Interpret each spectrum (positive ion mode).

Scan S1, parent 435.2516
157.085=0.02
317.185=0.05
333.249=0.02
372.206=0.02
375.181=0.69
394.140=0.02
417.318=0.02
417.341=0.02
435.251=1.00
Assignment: Ion formula probably C23H40KO5+. Another ion of the same compound would help confirm this. Elutes at 1.5 min.

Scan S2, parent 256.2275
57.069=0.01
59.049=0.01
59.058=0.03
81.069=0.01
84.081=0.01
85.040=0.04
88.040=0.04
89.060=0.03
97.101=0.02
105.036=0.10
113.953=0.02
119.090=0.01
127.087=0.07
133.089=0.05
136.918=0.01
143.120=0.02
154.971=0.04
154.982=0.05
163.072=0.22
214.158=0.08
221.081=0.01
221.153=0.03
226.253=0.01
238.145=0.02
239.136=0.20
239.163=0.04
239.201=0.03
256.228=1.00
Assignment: Precursor loses NH3 to 239.201. Small ions: 97.101 C7H13+, 89.060 C4H9O2+, 84.081 C5H10N+, 59.049 C3H7O+. Elutes at 1.6 min.

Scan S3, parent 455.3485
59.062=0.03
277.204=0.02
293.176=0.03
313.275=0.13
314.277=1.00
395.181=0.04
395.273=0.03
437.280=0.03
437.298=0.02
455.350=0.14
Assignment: Ion formula probably C25H47N2O5+. Another ion of the same compound would help confirm this. Elutes at 1.6 min.

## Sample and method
Organism: Aedes albopictus
Run details: treatment: short day photoperiod (8h light:16h dark), diapause; material: eggs; method: QTOF positive mode; time: 11 days post-oviposition
Dataset: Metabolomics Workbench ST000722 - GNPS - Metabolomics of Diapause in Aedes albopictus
Keywords: Metabolomics Workbench, ST000722, MS analysis
